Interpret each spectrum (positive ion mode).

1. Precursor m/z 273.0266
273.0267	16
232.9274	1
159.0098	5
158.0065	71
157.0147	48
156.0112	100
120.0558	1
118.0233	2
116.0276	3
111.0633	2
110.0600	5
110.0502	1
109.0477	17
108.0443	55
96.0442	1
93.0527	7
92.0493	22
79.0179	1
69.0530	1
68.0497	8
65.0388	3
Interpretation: Unassigned. Eluted at 2.0 min.

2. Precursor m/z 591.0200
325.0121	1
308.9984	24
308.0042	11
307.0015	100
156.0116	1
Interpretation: Ranked ion formulas (unconfirmed): C19H15N2O20+ 0.12. Eluted at 2.3 min.

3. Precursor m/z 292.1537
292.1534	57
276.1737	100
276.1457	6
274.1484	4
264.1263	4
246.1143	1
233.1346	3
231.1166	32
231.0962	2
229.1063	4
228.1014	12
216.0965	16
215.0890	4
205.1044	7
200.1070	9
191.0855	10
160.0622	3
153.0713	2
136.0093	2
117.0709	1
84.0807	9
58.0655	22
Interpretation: Best ion formula, uncertain: C16H22NO4+. This scan alone may not settle the call. Some main peaks are unassigned, so the spectrum may be mixed. Eluted at 2.6 min.

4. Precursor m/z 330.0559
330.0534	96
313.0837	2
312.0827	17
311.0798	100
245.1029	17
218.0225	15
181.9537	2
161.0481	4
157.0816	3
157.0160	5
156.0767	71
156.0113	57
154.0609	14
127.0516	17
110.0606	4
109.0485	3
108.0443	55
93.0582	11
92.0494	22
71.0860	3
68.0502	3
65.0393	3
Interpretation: No confident match or formula. Eluted at 3.0 min.

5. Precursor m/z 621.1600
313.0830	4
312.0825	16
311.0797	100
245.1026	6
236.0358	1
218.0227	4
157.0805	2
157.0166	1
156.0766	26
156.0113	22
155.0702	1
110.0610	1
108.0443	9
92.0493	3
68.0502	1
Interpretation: No confident match or formula. Eluted at 3.0 min.

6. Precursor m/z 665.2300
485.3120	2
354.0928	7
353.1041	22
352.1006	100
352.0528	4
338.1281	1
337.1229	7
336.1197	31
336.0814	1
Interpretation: Ranked ion formulas (unconfirmed): C32H38N2NaO12+ 0.34. Eluted at 4.6 min.

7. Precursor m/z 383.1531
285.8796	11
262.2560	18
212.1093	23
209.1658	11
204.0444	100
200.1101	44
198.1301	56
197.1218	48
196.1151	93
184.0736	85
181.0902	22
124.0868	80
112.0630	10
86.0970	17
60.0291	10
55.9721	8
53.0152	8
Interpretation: Ranked ion formulas (unconfirmed): C20H23N4O2S+ 0.39. Eluted at 4.8 min.

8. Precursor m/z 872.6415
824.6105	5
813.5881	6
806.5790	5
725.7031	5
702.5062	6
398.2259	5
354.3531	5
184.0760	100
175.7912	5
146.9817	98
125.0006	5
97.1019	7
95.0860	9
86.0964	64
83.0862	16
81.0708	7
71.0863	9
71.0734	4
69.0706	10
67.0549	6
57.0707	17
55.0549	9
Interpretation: No confident match or formula. Eluted at 5.9 min.

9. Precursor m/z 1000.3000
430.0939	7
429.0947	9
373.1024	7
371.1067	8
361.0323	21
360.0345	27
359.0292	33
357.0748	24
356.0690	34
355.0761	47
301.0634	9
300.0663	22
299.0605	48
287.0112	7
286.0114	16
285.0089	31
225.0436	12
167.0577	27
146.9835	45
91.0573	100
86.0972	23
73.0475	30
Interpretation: Likely siloxane background ion. Eluted at 5.9 min.

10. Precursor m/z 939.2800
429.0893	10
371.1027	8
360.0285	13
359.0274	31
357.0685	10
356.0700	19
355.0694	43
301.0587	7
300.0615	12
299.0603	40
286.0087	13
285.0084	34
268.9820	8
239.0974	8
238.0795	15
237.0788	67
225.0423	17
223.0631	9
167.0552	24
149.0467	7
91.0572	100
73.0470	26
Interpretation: Likely siloxane background ion. Eluted at 6.0 min.

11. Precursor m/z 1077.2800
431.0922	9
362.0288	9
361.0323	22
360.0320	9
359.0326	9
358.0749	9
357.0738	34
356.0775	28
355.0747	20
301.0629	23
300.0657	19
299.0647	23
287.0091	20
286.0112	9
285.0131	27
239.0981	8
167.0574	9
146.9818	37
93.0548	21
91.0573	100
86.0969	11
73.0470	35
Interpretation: Not annotated. Eluted at 6.2 min.

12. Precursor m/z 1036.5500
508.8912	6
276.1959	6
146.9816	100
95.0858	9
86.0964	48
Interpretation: Unassigned. Eluted at 7.4 min.

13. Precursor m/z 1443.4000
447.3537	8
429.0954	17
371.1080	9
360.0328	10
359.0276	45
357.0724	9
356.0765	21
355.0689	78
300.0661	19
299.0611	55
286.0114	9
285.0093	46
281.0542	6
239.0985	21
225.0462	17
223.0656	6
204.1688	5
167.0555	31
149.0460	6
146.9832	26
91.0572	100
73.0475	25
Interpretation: Likely siloxane background ion. Eluted at 7.6 min.

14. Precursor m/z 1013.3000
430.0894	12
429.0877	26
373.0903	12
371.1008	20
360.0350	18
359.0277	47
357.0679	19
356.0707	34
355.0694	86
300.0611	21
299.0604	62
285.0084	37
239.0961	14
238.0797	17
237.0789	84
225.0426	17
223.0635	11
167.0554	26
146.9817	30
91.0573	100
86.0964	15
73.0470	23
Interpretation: Likely siloxane background ion. Eluted at 7.6 min.

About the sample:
Instrument: Q Exactive
Preparation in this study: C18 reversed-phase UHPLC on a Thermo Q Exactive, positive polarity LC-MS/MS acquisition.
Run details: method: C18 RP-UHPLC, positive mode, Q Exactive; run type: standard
Title: ONR HumanStudy
Repository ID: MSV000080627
